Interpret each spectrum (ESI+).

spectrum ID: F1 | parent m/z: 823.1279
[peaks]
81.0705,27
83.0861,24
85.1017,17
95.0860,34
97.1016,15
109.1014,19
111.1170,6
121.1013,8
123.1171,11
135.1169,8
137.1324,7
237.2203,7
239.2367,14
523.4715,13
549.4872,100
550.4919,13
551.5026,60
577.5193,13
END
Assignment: Small ions: 135.1169 C10H15+, 123.1171 C9H15+, 121.1013 C9H13+, 111.1170 C8H15+, 109.1014 C8H13+, 97.1016 C7H13+, 95.0860 C7H11+, 85.1017 C6H13+, 83.0861 C6H11+, 81.0705 C6H9+. No confident formula. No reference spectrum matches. tR 1895 s.

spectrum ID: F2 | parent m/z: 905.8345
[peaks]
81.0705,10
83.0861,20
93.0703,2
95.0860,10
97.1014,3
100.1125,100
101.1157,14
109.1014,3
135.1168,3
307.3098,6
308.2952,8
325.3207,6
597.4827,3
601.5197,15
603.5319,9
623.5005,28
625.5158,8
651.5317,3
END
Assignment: Tentative composition C57H110NO6+. What was isolated is the M+1 isotope of that ion. tR 1896 s.

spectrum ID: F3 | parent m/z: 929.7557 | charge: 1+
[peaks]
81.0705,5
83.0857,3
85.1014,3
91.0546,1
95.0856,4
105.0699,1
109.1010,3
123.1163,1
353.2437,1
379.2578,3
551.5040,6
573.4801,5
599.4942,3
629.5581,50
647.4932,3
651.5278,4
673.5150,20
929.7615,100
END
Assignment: Composition C59H102NaO6+; not identified further. This ion alone may not settle the call. tR 1896 s.

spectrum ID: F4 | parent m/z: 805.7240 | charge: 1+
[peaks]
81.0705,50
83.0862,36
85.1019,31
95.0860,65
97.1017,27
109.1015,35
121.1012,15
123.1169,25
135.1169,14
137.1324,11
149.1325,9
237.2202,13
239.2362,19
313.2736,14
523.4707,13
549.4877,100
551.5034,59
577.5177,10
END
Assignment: Tentative composition C51H97O6+. tR 1897 s.
Peaks: 81.0705 C6H9+; 83.0862 C6H11+; 85.1019 C6H13+; 95.0860 C7H11+; 97.1017 C7H13+; 109.1015 C8H13+; 121.1012 C9H13+; 123.1169 C9H15+; 135.1169 C10H15+; 137.1324 C10H17+; 149.1325 C11H17+

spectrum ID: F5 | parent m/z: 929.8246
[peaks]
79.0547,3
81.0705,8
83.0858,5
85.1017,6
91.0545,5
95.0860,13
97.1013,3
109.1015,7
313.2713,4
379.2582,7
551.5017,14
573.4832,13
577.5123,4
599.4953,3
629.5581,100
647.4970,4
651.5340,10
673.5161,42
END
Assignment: Tentative composition C58H109N2O6+. This ion alone may not settle the call. tR 1897 s.

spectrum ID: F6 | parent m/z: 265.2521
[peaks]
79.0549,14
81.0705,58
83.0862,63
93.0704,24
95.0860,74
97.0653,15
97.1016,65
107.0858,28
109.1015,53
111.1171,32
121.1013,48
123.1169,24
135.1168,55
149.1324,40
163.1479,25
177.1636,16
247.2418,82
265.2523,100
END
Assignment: Composition C18H33O+; not identified further. Likely class: Fatty Acyls. tR 1898 s.
Peaks: 79.0549 C6H7+; 81.0705 C6H9+; 83.0862 C6H11+; 93.0704 C7H9+; 95.0860 C7H11+; 97.0653 C6H9O+; 97.1016 C7H13+; 107.0858 C8H11+; 109.1015 C8H13+; 111.1171 C8H15+; 121.1013 C9H13+; 123.1169 C9H15+; 135.1168 C10H15+; 149.1324 C11H17+; 163.1479 C12H19+; 177.1636 C13H21+; 265.2523 C18H33O+ (precursor)

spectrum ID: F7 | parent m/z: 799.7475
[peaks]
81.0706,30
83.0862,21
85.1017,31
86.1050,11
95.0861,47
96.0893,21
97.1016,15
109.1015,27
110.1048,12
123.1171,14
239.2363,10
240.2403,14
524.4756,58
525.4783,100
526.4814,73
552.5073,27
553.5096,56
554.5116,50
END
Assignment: Small ions: 123.1171 C9H15+, 109.1015 C8H13+, 97.1016 C7H13+, 95.0861 C7H11+, 85.1017 C6H13+, 83.0862 C6H11+, 81.0706 C6H9+. No confident formula. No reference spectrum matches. tR 1899 s.

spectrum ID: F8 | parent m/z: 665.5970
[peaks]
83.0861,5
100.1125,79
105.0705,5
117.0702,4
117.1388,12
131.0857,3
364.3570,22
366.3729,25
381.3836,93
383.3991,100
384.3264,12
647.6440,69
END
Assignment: Small ions: 117.1388 C6H17N2+, 105.0705 C8H9+, 100.1125 C6H14N+, 83.0861 C6H11+. No confident formula. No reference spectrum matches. tR 1900 s.

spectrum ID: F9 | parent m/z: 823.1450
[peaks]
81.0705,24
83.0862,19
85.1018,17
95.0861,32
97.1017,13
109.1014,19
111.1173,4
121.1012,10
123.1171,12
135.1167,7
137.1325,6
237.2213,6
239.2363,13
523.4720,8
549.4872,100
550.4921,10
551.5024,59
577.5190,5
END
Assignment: Small ions: 137.1325 C10H17+, 123.1171 C9H15+, 121.1012 C9H13+, 109.1014 C8H13+, 97.1017 C7H13+, 95.0861 C7H11+, 85.1018 C6H13+, 83.0862 C6H11+, 81.0705 C6H9+. No confident formula. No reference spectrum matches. tR 1902 s.

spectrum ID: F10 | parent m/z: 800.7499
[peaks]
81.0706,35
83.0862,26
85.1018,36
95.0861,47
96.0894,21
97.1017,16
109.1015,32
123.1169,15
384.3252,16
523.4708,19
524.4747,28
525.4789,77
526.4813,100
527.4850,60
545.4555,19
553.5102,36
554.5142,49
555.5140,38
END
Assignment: Small ions: 123.1169 C9H15+, 109.1015 C8H13+, 97.1017 C7H13+, 95.0861 C7H11+, 85.1018 C6H13+, 83.0862 C6H11+, 81.0706 C6H9+. No confident formula. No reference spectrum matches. tR 1902 s.

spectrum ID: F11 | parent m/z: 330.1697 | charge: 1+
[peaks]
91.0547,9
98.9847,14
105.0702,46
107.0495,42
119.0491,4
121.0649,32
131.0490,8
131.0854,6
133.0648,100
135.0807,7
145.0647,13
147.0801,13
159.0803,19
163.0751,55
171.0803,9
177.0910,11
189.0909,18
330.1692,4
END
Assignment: Tentatively c1cc(OCC2CO2)ccc1Cc1ccc(OCC2CO2)cc1 or a related isomer (C19H20O4, [M+NH4]+). Likely class: Benzene and substituted derivatives. tR 1902 s.
Chance of each structure for C19H20O4 [M+NH4]+: 0.18 c1cc(OCC2CO2)ccc1Cc1ccc(OCC2CO2)cc1; 0.12 c1ccc(OCC2CO2)c(Cc2ccccc2OCC2CO2)c1; 0.07 c1ccc(OCC2CO2)c(Cc2ccc(OCC3CO3)cc2)c1; 0.63 none of these
Peaks: 91.0547 C7H7+; 105.0702 C8H9+; 107.0495 C7H7O+; 121.0649 C8H9O+; 131.0490 C9H7O+; 131.0854 C10H11+; 133.0648 C9H9O+; 135.0807 C9H11O+; 145.0647 C10H9O+; 147.0801 C10H11O+; 159.0803 C11H11O+; 163.0751 C10H11O2+; 171.0803 C12H11O+; 177.0910 C11H13O2+; 189.0909 C12H13O2+; 330.1692 C19H24NO4+ (precursor)

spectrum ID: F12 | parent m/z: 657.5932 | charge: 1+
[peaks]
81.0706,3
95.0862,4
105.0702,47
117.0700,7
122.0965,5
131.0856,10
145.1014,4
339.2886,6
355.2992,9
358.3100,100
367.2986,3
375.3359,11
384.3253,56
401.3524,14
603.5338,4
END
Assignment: Tentative composition C42H77N2O3+. tR 1903 s.

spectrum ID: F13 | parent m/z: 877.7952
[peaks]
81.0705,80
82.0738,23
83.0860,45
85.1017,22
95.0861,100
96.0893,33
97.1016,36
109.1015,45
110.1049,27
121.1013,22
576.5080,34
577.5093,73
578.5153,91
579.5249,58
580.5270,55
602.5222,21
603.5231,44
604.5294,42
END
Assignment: Tentative composition C54H105N2O6+. This ion alone may not settle the call. tR 1903 s.
Peaks: 81.0705 C6H9+; 83.0860 C6H11+; 85.1017 C6H13+; 95.0861 C7H11+; 97.1016 C7H13+; 109.1015 C8H13+; 121.1013 C9H13+; 577.5093 C36H67NO4+•; 578.5153 C36H68NO4+; 603.5231 C38H69NO4+•

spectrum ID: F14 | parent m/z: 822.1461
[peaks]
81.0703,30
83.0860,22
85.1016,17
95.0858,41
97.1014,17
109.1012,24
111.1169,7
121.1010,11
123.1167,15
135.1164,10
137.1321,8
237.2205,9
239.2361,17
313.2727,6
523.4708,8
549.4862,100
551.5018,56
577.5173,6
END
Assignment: Small ions: 111.1169 C8H15+, 109.1012 C8H13+, 97.1014 C7H13+, 95.0858 C7H11+, 85.1016 C6H13+, 83.0860 C6H11+, 81.0703 C6H9+. No confident formula. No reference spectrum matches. tR 1904 s.

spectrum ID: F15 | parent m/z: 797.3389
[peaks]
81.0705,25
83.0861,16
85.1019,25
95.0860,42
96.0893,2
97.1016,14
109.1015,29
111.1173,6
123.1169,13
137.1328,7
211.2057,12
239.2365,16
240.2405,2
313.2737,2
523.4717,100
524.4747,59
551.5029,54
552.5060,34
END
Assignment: Small ions: 137.1328 C10H17+, 123.1169 C9H15+, 111.1173 C8H15+, 109.1015 C8H13+, 97.1016 C7H13+, 95.0860 C7H11+, 85.1019 C6H13+, 83.0861 C6H11+, 81.0705 C6H9+. No confident formula. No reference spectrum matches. tR 1904 s.

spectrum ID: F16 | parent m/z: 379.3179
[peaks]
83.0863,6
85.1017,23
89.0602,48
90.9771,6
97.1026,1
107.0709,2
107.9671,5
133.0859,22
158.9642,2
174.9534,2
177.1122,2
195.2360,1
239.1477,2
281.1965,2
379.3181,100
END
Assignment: Tentative composition C22H44NaO3+. tR 1904 s.
Peaks: 83.0863 C6H11+; 85.1017 C6H13+; 107.0709 C4H11O3+; 379.3181 C22H44NaO3+ (precursor)

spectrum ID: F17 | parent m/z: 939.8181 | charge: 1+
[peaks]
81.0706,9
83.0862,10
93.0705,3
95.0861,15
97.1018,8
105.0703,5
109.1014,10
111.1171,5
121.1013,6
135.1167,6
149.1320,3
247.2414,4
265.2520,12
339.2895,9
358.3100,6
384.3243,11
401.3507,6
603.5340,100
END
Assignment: Small ions: 121.1013 C9H13+, 109.1014 C8H13+, 105.0703 C8H9+, 97.1018 C7H13+, 95.0861 C7H11+, 83.0862 C6H11+, 81.0706 C6H9+. No confident formula. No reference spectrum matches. tR 1904 s.

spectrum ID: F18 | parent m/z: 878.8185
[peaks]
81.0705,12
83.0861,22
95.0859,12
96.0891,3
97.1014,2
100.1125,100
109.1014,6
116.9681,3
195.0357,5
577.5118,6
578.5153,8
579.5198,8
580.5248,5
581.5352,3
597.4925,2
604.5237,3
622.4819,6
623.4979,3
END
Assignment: Small ions: 109.1014 C8H13+, 100.1125 C6H14N+, 95.0859 C7H11+, 83.0861 C6H11+, 81.0705 C6H9+. No confident formula. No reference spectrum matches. tR 1906 s.

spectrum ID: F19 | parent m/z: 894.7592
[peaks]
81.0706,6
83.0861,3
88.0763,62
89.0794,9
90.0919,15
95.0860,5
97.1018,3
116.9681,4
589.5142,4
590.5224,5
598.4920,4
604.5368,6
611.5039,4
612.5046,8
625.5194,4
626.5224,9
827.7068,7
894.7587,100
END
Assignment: Tentative composition C56H102NaO6+. What was isolated is the M+1 isotope of that ion. tR 1909 s.

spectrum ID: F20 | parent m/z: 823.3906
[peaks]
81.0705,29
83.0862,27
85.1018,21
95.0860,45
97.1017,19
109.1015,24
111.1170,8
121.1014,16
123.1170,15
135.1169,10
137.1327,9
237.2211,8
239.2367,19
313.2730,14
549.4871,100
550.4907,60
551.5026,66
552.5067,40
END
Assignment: Small ions: 137.1327 C10H17+, 135.1169 C10H15+, 123.1170 C9H15+, 121.1014 C9H13+, 111.1170 C8H15+, 109.1015 C8H13+, 97.1017 C7H13+, 95.0860 C7H11+, 85.1018 C6H13+, 83.0862 C6H11+, 81.0705 C6H9+. No confident formula. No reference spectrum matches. tR 1910 s.

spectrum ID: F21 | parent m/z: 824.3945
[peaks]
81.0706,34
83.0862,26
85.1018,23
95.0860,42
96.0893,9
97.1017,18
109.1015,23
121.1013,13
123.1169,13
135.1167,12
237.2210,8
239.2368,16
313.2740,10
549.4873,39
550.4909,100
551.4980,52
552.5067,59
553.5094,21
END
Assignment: Small ions: 123.1169 C9H15+, 121.1013 C9H13+, 109.1015 C8H13+, 97.1017 C7H13+, 95.0860 C7H11+, 85.1018 C6H13+, 83.0862 C6H11+, 81.0706 C6H9+. No confident formula. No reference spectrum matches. tR 1910 s.

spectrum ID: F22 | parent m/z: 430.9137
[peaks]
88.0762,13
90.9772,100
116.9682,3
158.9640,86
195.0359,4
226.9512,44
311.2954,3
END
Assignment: Reads as salt cluster ion (C6H6O12Na7+). tR 1911 s.

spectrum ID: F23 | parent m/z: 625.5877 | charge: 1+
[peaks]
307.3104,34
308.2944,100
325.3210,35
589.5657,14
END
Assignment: Composition C38H77N2O4+; not identified further. tR 1912 s.

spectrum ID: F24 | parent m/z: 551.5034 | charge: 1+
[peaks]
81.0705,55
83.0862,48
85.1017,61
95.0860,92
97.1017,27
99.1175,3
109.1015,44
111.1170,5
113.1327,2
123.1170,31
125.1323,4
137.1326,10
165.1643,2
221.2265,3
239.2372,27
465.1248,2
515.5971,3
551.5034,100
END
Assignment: Tentative composition C35H67O4+. Likely class: Glycerolipids. tR 1912 s.
Peaks: 81.0705 C6H9+; 83.0862 C6H11+; 85.1017 C6H13+; 95.0860 C7H11+; 97.1017 C7H13+; 109.1015 C8H13+; 111.1170 C8H15+; 123.1170 C9H15+; 125.1323 C9H17+; 137.1326 C10H17+; 239.2372 C16H31O+; 551.5034 C35H67O4+ (precursor)

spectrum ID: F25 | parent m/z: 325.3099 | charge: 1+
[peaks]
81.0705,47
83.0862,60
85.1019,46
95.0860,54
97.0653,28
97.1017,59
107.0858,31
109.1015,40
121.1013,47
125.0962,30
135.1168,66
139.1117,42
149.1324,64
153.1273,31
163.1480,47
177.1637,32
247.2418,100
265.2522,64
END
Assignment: Small ions: 125.0962 C8H13O+, 121.1013 C9H13+, 109.1015 C8H13+, 107.0858 C8H11+, 97.1017 C7H13+, 97.0653 C6H9O+, 95.0860 C7H11+, 85.1019 C6H13+, 83.0862 C6H11+, 81.0705 C6H9+. No confident formula. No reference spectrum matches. tR 1912 s.

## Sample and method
Source: Homo sapiens
MS platform: Exactive (Thermo Scientific)
Preparation in this study: Lipids extracted from cells, resuspended in chloroform/methanol 2:1; Ultimate 3000 UHPLC, Accucore C18 reverse phase column, Q Exactive Orbitrap, positive ESI, m/z 250-1800.
Study design: Human hepatoma HepG2 cells were treated with palmitate to model lipotoxicity and selective insulin resistance. Lipid profiles of untreated and palmitate-treated cells were compared by LC-MS lipidomics.
Strain: HepG2
Treatment: palmitate
Material: hepatoma cells
Extract: chloroform/methanol
Project: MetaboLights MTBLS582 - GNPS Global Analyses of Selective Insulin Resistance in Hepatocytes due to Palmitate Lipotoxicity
